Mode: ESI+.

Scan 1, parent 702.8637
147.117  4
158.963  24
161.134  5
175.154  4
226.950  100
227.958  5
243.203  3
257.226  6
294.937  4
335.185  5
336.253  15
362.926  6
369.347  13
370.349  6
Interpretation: Reads as salt cluster ion (C7H14O21P2Na9+). A better scan would help confirm this. Observed at 11.1 min.

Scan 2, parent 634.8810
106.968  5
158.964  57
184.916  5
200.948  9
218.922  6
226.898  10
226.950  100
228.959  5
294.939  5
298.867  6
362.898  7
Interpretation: Reads as inorganic or metal-containing ion. Observed at 12.3 min.

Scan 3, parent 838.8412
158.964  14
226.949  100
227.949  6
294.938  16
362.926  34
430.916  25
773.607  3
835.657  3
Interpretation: Reads as salt cluster ion (C12H8O20F6Na11+). Observed at 12.0 min.

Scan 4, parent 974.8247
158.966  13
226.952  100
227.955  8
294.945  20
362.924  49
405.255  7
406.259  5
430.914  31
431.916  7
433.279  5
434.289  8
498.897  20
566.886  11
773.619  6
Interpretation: Tentative composition C63H108NO6+. A better scan would help confirm this. Some main peaks are unassigned, so the spectrum may be mixed. Observed at 12.0 min.

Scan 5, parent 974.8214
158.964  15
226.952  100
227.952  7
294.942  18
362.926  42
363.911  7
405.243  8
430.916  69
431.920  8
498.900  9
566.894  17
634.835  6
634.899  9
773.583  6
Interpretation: Tentative composition C63H108NO6+. A better scan would help confirm this. Some main peaks are unassigned, so the spectrum may be mixed. Observed at 11.6 min.

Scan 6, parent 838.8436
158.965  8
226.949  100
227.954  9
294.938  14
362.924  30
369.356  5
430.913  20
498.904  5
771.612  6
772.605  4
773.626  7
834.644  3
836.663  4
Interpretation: Reads as salt cluster ion (C12H8O20F6Na11+). Observed at 11.5 min.

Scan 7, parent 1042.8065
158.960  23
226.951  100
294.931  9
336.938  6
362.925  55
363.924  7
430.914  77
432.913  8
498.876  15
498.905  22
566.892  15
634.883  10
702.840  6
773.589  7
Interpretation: Reads as salt cluster ion (C15H13O28F3Na15+). Observed at 11.6 min.

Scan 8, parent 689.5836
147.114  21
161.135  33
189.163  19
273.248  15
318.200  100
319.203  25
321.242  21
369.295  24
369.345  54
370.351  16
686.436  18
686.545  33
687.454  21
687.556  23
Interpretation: Tentative composition C45H78NaO3+. A better scan would help confirm this. Observed at 11.9 min.

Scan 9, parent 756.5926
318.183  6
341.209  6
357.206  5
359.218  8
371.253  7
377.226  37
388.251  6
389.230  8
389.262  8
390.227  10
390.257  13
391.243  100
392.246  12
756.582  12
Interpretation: Tentative formulas, best first: C43H83NO7P+ (97% of fragment height). The first would be C43H82NO7P as [M+H]+. Observed at 11.2 min.

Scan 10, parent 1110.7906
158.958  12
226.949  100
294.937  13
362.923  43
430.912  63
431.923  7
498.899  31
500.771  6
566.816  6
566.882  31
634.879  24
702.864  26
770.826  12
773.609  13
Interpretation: Reads as salt cluster ion (C16H12O28F6Na15+). Observed at 12.1 min.

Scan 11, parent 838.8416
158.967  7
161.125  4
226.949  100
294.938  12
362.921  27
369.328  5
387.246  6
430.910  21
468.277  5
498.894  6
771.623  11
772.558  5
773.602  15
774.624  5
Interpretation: Reads as salt cluster ion (C12H8O20F6Na11+). Observed at 10.8 min.

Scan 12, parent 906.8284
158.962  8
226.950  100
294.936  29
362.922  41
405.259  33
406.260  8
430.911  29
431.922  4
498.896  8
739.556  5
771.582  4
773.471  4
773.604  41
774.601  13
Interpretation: Reads as salt cluster ion (C13H13O26Na14+). A better scan would help confirm this. Observed at 11.8 min.

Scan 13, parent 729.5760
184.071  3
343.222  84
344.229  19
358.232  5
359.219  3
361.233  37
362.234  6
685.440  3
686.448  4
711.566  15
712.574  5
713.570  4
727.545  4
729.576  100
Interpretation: Precursor loses H2O to 711.566. Tentative formulas, best first: C44H77N2O6+ (82% of fragment height). Observed at 10.9 min.

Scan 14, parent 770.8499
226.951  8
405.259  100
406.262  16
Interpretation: Reads as salt cluster ion (C11H7O18F6Na10+). A better scan would help confirm this. Observed at 11.8 min.

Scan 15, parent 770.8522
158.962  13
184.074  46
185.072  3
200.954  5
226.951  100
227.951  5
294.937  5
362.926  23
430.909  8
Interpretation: Reads as salt cluster ion (C11H7O18F6Na10+). Observed at 12.3 min.

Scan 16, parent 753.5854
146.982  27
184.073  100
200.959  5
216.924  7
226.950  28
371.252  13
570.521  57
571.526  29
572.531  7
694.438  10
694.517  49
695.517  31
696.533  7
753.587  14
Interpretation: Tentative composition C41H83N2NaO6P+. Class: Sphingolipids. Observed at 12.2 min.
Annotated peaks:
753.587 precursor
696.533 C38H76NNaO6P+ (C3H7N lost)
695.517 C37H73N2NaO6P+ (C4H10 lost)
694.517 C38H74NNaO6P+ (C3H9N lost)

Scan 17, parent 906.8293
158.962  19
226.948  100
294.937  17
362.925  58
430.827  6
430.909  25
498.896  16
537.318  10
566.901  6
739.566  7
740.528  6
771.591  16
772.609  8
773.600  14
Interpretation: Reads as salt cluster ion (C13H13O26Na14+). A better scan would help confirm this. Observed at 11.2 min.

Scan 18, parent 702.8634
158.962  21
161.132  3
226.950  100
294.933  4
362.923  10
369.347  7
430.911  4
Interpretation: Reads as salt cluster ion (C7H14O21P2Na9+). A better scan would help confirm this. Observed at 11.7 min.

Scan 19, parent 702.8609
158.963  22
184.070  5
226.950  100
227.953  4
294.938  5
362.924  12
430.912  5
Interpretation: Reads as salt cluster ion (C7H14O21P2Na9+). Observed at 12.2 min.

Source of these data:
Source given for the study: animalia
Acquired on: maXis
Preparation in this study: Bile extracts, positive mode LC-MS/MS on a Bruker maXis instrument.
Material: bile
Method: positive mode LC-MS/MS, maXis
Title: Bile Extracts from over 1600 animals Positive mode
Tags: Bile Acids, Animals, Bile Salts
